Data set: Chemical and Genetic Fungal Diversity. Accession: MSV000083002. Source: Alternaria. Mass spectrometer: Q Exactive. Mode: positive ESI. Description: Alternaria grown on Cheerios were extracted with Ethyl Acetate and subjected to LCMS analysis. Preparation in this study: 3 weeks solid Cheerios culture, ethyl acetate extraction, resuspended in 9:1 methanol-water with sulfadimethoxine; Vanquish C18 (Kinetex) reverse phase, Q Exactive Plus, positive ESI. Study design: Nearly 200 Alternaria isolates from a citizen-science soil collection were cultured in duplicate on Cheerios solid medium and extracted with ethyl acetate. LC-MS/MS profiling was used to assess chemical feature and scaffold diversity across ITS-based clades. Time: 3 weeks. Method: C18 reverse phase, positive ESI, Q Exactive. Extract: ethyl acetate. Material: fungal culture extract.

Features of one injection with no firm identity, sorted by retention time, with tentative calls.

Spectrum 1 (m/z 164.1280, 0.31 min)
x=55.0181 y=3 C3H3O+, x=57.0337 y=8 C3H5O+, x=61.0286 y=6 C2H5O2+, x=69.0335 y=37 C4H5O+, x=71.0492 y=4 C4H7O+, x=73.0283 y=3 C3H5O2+, x=81.0334 y=4 C5H5O+, x=83.0491 y=11 C5H7O+, x=85.0283 y=14 C4H5O2+, x=91.0540 y=3, x=99.0439 y=10, x=100.0242 y=4, x=102.0913 y=7 C5H12NO+, x=103.0388 y=3, x=105.0699 y=4, x=111.0440 y=8, x=118.0861 y=12 C5H12NO2+, x=119.0490 y=4, x=119.0851 y=4, x=120.1018 y=12 C5H14NO2+, x=123.0436 y=8, x=124.0392 y=11, x=129.0545 y=8, x=146.0706 y=8, x=147.0440 y=18, x=147.0645 y=8, x=150.0140 y=5, x=164.1279 y=100 precursor
Assignment: Tentative composition C7H18NO3+. Estimated probability 0.81.

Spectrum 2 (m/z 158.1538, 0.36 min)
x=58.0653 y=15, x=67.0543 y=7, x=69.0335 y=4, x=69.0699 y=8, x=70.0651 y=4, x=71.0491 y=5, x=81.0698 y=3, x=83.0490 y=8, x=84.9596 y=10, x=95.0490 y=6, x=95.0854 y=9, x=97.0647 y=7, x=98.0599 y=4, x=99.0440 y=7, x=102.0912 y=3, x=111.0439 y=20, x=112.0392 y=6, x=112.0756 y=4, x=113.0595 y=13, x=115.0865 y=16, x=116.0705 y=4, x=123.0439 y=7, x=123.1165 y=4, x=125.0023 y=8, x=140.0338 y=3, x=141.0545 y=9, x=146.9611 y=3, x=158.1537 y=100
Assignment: The ion is C9H20NO+. A better scan would help confirm this.

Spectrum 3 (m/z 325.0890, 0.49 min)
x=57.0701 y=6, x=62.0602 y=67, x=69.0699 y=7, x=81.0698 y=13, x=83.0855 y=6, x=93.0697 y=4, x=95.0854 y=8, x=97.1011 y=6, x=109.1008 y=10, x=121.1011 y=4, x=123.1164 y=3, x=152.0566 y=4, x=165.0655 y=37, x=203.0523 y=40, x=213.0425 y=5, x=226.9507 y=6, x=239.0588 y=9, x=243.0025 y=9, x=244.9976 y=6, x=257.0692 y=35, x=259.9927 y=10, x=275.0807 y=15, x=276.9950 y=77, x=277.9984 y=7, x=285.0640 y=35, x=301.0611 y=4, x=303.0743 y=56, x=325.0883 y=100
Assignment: Low-mass fragments fit 109.1008 C8H13+, 97.1011 C7H13+, 95.0854 C7H11+, 83.0855 C6H11+, 81.0698 C6H9+, 69.0699 C5H9+, 62.0602 C2H8NO+, 57.0701 C4H9+.

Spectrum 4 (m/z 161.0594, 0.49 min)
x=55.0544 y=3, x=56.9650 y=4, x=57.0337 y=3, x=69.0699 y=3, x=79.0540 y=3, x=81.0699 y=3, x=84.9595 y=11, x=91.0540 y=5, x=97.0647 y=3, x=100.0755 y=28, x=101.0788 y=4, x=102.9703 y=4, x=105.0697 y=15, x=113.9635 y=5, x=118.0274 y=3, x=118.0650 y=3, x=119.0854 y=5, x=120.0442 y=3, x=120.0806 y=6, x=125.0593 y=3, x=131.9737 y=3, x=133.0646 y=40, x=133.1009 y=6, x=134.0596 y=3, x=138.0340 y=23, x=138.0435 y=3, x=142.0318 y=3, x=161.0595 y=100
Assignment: Neutral losses: CO to 133.0646. Low-mass fragments fit 105.0697 C8H9+, 100.0755 C5H10NO+, 97.0647 C6H9O+, 91.0540 C7H7+, 81.0699 C6H9+, 79.0540 C6H7+, 57.0337 C3H5O+, 55.0544 C4H7+.

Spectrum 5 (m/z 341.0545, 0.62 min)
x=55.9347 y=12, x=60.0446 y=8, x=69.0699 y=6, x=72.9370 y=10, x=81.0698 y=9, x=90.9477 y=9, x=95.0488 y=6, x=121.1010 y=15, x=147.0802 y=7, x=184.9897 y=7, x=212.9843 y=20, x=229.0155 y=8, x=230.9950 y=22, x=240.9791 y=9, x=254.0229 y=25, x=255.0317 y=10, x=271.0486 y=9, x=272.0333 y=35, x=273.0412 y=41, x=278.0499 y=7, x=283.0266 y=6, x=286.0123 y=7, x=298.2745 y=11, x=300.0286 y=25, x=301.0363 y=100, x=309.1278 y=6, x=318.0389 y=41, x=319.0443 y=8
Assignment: Reads as iron adduct ion (FeC13H19NO6+). Estimated probability 0.67.

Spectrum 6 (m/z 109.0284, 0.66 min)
x=53.0389 y=16 C4H5+, x=65.0388 y=1, x=67.0543 y=10, x=77.9986 y=2, x=79.0542 y=3, x=81.0334 y=42 C5H5O+, x=81.0697 y=7, x=82.0367 y=2, x=86.0062 y=2, x=87.0039 y=18, x=92.0492 y=1, x=96.0091 y=2, x=109.0283 y=100 precursor
Assignment: [M+H-H2O]+ of C6H6O3; best candidate, uncertain: 5-Hydroxymethyl-2-furancarboxaldehyde, O=Cc1ccc(CO)o1. Estimated probability 0.55.
Candidates, with the chance of each: 5-Hydroxymethyl-2-furancarboxaldehyde, O=Cc1ccc(CO)o1 as [M+H-H2O]+ 55%; 1,4-benzoquinone, O=C1C=CC(=O)C=C1 as [M+H]+ 4%; something else 41%

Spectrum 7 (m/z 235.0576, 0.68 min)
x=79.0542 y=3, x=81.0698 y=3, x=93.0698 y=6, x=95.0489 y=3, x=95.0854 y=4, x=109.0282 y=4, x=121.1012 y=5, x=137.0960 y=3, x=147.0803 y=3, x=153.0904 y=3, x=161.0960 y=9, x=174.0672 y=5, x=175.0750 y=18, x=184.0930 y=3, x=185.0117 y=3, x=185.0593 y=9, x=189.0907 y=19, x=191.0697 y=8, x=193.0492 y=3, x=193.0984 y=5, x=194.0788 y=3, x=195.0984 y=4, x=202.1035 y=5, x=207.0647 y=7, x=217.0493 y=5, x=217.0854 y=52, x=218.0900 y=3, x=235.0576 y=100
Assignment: Tentative composition C10H12NaO5+. Another ion of the same compound would help confirm this.

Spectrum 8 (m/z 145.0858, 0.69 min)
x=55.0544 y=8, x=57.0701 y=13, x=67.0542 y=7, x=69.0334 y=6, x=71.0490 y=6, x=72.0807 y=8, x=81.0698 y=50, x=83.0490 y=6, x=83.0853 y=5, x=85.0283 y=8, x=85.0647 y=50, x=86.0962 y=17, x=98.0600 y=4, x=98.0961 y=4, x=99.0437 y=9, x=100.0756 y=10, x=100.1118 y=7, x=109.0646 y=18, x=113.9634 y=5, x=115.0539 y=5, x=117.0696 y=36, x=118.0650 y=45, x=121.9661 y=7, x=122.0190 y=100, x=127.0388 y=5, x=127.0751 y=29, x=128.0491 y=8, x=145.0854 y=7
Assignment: Neutral losses: H2O to 127.0751, 2 H2O to 109.0646, C2H4O2 to 85.0647, CH2O2 + H2O to 81.0698. Low-mass fragments fit 127.0751 C7H11O2+, 100.0756 C5H10NO+, 99.0437 C5H7O2+, 85.0647 C5H9O+, 85.0283 C4H5O2+, 83.0853 C6H11+, 83.0490 C5H7O+, 81.0698 C6H9+, 72.0807 C4H10N+, 71.0490 C4H7O+, 69.0334 C4H5O+, 67.0542 C5H7+, 57.0701 C4H9+, 55.0544 C4H7+.

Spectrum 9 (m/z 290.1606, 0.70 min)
x=81.0332 y=2, x=81.0699 y=3, x=93.0697 y=4 C7H9+, x=95.0854 y=9 C7H11+, x=97.0646 y=2, x=109.1008 y=2, x=123.0443 y=3, x=123.0801 y=5 C8H11O+, x=136.0616 y=83 C5H6N5+, x=137.0661 y=3, x=137.0963 y=3, x=167.0338 y=2, x=193.0493 y=3, x=203.0703 y=2, x=205.0796 y=4, x=217.0859 y=2, x=222.0813 y=2, x=229.0870 y=3, x=245.0798 y=8, x=250.0528 y=2, x=258.1699 y=4, x=273.0758 y=6, x=273.1121 y=2, x=290.1611 y=100 precursor
Assignment: Tentative composition C14H20N5O2+. Estimated probability 0.63.

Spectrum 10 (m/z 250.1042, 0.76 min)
x=67.0543 y=11 C5H7+, x=81.0697 y=18 C6H9+, x=91.0541 y=9 C7H7+, x=93.0698 y=14 C7H9+, x=95.0854 y=20 C7H11+, x=102.0912 y=9 C5H12NO+, x=107.0102 y=21 C4H4NaO2+, x=109.1011 y=11 C8H13+, x=116.1068 y=17 C6H14NO+, x=119.0853 y=14 C9H11+, x=121.1008 y=15, x=124.0732 y=49 C5H11NNaO+, x=135.0437 y=15 C8H7O2+, x=147.1164 y=9, x=177.0906 y=23 C11H13O2+, x=191.0698 y=25 C11H11O3+, x=200.1454 y=21, x=203.0699 y=15, x=205.0854 y=32, x=206.0925 y=12, x=208.0942 y=94 C9H15NNaO3+, x=209.0783 y=100 C9H14NaO4+, x=209.0969 y=17, x=221.0797 y=33, x=227.0580 y=12, x=231.0644 y=14, x=233.0808 y=11, x=250.1035 y=25 precursor
Assignment: Tentative composition C11H17NNaO4+. Estimated probability 0.80.

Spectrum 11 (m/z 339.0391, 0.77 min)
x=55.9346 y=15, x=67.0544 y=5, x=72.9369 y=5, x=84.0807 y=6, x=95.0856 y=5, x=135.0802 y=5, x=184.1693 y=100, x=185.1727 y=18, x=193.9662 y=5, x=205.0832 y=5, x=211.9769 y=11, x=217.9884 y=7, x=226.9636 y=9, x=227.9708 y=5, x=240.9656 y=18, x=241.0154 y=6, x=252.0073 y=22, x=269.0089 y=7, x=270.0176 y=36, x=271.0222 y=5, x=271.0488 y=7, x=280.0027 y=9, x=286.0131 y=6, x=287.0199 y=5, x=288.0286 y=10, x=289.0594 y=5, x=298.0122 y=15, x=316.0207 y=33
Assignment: Low-mass fragments fit 135.0802 C9H11O+, 95.0856 C7H11+, 84.0807 C5H10N+.

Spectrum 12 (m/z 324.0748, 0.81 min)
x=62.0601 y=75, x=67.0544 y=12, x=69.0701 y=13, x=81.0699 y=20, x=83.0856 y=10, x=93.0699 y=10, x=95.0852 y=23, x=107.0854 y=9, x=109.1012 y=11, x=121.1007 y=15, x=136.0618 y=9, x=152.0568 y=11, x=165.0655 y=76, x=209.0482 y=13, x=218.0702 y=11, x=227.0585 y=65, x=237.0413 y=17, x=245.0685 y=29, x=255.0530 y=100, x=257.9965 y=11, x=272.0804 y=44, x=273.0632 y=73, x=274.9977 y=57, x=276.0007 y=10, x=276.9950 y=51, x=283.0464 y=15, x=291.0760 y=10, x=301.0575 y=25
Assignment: Low-mass fragments fit 136.0618 C5H6N5+, 109.1012 C8H13+, 107.0854 C8H11+, 95.0852 C7H11+, 93.0699 C7H9+, 83.0856 C6H11+, 81.0699 C6H9+, 69.0701 C5H9+, 67.0544 C5H7+, 62.0601 C2H8NO+.

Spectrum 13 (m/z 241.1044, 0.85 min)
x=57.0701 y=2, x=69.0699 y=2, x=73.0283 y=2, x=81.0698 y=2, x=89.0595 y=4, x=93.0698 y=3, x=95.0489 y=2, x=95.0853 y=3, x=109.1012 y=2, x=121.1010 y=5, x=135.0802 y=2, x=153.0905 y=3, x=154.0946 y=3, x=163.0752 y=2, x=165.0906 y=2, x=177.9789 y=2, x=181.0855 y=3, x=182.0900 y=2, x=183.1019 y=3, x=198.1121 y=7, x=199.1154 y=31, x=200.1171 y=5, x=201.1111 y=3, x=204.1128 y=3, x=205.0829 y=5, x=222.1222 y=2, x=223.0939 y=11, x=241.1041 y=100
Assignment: Tentative composition C10H18NaO5+. Another ion of the same compound would help confirm this.

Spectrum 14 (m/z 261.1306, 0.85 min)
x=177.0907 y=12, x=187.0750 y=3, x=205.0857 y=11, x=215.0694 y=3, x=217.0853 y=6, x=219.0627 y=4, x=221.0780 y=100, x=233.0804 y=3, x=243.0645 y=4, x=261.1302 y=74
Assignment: The ion is C10H22NaO6+. Another ion of the same compound would help confirm this. Much of the strong signal is not assigned to this ion.

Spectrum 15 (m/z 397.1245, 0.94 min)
x=95.0855 y=2, x=153.0907 y=2, x=198.1123 y=28, x=199.1148 y=2, x=203.0676 y=91 C10H12NaO3+, x=204.0712 y=6, x=217.0468 y=100 C10H10NaO4+, x=218.0504 y=7
Assignment: C20H22NaO7+; most likely C20H22O7 as [M+Na]+. No structure assigned. Estimated probability 0.86.

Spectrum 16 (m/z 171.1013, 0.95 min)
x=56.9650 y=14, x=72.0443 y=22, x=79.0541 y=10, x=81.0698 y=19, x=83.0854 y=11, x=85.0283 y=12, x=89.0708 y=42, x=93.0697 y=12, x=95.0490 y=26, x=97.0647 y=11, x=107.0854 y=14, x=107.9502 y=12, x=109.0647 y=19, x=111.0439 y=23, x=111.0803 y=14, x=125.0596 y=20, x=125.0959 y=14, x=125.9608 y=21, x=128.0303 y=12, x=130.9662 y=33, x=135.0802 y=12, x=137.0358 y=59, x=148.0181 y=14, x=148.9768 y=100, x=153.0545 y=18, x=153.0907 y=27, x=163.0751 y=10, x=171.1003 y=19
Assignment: C9H15O3+; most likely C9H14O3 as [M+H]+. No structure assigned.

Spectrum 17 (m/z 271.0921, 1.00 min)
x=69.0698 y=2, x=81.0698 y=2, x=95.0855 y=3, x=109.1010 y=2, x=131.0728 y=13 C9H9N+•, x=165.0656 y=100 C8H9N2O2+, x=166.0693 y=4, x=177.0657 y=8 C9H9N2O2+, x=189.0782 y=15, x=191.0702 y=3, x=195.0761 y=6 C9H11N2O3+, x=218.0680 y=4, x=223.0709 y=41 C10H11N2O4+, x=224.0740 y=3, x=235.0709 y=4, x=253.0815 y=23 C11H13N2O5+
Assignment: [M+H]+ of C11H14N2O6; best candidate, uncertain: O=C(CO)NC(CO)C(O)c1ccc([N+](=O)[O-])cc1. Class: Benzene and substituted derivatives. Estimated probability 0.67.
Candidates for C11H14N2O6 [M+H]+, with the chance of each: O=C(CO)NC(CO)C(O)c1ccc([N+](=O)[O-])cc1 67%; something else 33%

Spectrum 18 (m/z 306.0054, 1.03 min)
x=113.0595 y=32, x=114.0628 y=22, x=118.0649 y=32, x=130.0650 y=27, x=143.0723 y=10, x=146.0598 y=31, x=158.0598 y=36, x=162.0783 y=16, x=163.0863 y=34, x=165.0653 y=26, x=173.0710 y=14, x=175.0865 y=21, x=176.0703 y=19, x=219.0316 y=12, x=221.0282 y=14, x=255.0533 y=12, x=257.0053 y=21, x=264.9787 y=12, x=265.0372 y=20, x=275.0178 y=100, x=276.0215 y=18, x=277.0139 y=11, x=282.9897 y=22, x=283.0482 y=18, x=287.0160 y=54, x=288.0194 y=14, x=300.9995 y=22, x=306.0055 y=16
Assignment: Not annotated.

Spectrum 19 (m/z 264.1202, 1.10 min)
x=57.0701 y=3, x=67.0542 y=5 C5H7+, x=69.0699 y=3, x=81.0698 y=9 C6H9+, x=93.0697 y=3, x=95.0854 y=10 C7H11+, x=97.1011 y=2, x=107.0855 y=3, x=109.1011 y=7 C8H13+, x=119.0855 y=3, x=121.1008 y=4, x=123.1165 y=3, x=133.1009 y=3, x=135.1165 y=3, x=147.0802 y=2, x=147.1166 y=2, x=149.1319 y=2, x=163.0750 y=3, x=191.0700 y=7 C11H11O3+, x=203.1065 y=2, x=217.0833 y=2, x=219.0652 y=3, x=222.0813 y=7, x=223.0938 y=100 C10H16NaO4+, x=224.0971 y=6, x=245.2260 y=7, x=246.2283 y=3, x=255.0536 y=3
Assignment: C12H19NNaO4+; most likely C12H19NO4 as [M+Na]+. No structure assigned. A better scan would help confirm this. Estimated probability 0.71.
